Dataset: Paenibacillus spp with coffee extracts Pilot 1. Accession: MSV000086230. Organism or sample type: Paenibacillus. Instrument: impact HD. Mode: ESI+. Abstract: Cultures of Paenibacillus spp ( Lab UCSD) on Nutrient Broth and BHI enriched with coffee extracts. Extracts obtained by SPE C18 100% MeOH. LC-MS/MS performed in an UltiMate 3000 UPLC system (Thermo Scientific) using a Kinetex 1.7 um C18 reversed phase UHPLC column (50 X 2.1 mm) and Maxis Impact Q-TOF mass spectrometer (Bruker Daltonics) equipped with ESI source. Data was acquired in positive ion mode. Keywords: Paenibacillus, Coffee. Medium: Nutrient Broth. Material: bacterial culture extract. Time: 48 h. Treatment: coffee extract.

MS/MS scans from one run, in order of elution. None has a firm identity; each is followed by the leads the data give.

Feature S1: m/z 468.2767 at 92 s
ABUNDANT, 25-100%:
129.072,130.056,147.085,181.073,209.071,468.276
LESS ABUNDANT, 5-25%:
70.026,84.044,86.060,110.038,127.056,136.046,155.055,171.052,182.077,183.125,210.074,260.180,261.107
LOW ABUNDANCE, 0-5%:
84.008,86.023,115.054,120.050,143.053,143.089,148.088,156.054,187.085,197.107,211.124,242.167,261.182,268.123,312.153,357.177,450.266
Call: Small ions: 86.060 C4H8NO+, 84.044 C4H6NO+.

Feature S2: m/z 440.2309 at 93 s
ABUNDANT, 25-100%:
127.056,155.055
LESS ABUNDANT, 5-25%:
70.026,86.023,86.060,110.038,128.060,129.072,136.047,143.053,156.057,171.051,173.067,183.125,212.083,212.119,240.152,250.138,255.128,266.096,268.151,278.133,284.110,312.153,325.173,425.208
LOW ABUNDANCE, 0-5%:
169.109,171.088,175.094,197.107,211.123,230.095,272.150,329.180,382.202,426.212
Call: Small ions: 86.060 C4H8NO+, 86.023 C3H4NO2+.

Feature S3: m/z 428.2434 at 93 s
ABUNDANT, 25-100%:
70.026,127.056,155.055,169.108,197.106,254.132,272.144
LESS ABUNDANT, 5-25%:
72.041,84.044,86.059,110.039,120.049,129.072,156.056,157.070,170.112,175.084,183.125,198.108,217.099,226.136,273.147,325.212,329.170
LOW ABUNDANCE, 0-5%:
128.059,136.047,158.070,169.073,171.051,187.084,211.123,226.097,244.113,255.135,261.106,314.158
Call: Small ions: 86.059 C4H8NO+, 84.044 C4H6NO+.

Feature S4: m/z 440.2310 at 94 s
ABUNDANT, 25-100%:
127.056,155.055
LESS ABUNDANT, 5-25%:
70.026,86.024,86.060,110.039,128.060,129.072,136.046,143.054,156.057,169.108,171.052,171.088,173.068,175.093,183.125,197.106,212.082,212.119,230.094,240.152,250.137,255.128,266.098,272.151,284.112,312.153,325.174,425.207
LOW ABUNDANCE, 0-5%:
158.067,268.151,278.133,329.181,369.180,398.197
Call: Small ions: 169.108 C7H13N4O+, 86.060 C4H8NO+, 86.024 C3H4NO2+.

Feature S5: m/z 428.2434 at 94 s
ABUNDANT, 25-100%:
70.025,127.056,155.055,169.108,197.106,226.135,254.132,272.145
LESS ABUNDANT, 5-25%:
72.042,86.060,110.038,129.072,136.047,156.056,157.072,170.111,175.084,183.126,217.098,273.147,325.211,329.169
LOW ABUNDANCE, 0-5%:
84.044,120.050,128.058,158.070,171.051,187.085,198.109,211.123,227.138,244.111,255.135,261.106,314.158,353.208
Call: Small ions: 169.108 C7H13N4O+, 86.060 C4H8NO+.

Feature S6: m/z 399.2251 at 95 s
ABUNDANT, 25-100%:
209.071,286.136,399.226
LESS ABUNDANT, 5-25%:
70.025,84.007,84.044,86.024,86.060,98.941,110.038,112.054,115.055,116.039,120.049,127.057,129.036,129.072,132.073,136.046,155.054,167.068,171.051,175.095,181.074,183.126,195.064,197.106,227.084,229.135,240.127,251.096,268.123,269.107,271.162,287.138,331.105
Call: Small ions: 115.055 C9H7+, 86.060 C4H8NO+, 86.024 C3H4NO2+, 84.044 C4H6NO+.

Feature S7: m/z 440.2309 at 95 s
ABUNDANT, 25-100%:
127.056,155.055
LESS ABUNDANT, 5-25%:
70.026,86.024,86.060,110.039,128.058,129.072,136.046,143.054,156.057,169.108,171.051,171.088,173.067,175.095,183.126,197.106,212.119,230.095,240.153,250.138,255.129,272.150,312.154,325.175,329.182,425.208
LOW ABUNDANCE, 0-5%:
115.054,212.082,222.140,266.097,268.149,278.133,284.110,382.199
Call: Small ions: 169.108 C7H13N4O+, 86.060 C4H8NO+, 86.024 C3H4NO2+.

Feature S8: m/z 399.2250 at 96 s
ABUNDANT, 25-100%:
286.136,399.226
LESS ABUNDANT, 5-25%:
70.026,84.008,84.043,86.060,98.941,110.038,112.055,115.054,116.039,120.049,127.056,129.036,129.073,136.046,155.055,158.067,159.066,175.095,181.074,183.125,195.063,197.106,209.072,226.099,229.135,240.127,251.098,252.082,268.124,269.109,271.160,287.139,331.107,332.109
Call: Small ions: 115.054 C9H7+, 86.060 C4H8NO+, 84.008 C3H2NO2+.

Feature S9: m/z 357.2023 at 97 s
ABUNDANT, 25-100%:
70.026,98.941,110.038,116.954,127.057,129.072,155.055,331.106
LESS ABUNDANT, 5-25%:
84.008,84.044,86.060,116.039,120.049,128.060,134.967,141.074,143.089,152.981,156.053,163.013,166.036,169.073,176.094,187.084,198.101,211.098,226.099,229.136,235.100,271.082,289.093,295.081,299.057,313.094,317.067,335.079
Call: Small ions: 86.060 C4H8NO+, 84.044 C4H6NO+, 84.008 C3H2NO2+.

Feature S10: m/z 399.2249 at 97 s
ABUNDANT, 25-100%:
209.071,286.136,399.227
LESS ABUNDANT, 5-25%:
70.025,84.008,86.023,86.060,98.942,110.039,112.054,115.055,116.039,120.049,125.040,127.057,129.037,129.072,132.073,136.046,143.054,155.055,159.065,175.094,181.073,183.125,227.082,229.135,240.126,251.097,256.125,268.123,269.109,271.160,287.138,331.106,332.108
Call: Small ions: 115.055 C9H7+, 86.060 C4H8NO+, 86.023 C3H4NO2+, 84.008 C3H2NO2+.

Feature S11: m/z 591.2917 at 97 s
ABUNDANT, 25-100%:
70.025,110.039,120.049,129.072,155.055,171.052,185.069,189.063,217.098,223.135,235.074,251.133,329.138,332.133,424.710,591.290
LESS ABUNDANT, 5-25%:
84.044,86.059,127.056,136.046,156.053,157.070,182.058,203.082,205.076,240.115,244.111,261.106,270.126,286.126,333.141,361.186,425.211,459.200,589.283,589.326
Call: Small ions: 86.059 C4H8NO+, 84.044 C4H6NO+.

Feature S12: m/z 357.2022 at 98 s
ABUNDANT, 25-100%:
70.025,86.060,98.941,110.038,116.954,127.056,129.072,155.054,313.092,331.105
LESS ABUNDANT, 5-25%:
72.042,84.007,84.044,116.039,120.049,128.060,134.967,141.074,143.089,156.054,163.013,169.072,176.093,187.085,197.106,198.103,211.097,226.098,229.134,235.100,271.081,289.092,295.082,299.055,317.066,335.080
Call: Small ions: 86.060 C4H8NO+, 84.044 C4H6NO+.

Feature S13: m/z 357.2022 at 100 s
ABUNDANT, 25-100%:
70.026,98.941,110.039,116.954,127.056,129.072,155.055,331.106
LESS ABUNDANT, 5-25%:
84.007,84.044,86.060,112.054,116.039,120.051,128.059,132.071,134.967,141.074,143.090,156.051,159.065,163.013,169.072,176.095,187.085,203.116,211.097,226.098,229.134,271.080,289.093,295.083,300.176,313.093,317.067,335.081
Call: Small ions: 86.060 C4H8NO+, 84.044 C4H6NO+.

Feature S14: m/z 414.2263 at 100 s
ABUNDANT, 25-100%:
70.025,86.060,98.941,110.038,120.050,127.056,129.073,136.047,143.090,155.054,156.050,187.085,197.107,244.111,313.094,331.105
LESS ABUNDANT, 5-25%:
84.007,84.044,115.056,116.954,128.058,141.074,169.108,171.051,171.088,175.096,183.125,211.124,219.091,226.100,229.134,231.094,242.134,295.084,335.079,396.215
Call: Small ions: 169.108 C7H13N4O+, 86.060 C4H8NO+, 84.044 C4H6NO+, 84.007 C3H2NO2+.

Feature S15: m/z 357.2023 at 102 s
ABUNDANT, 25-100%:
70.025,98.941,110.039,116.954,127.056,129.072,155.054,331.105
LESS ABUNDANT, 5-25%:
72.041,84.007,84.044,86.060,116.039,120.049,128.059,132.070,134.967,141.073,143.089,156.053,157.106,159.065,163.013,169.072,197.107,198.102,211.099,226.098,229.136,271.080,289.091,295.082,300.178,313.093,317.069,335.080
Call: Small ions: 86.060 C4H8NO+, 84.044 C4H6NO+.

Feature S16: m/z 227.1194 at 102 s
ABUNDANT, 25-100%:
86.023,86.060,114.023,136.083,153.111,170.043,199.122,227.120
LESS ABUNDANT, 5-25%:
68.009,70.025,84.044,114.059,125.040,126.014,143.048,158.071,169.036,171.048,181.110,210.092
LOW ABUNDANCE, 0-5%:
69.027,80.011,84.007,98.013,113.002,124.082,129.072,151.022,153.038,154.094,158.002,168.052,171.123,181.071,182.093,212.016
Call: Small ions: 86.060 C4H8NO+, 84.044 C4H6NO+.
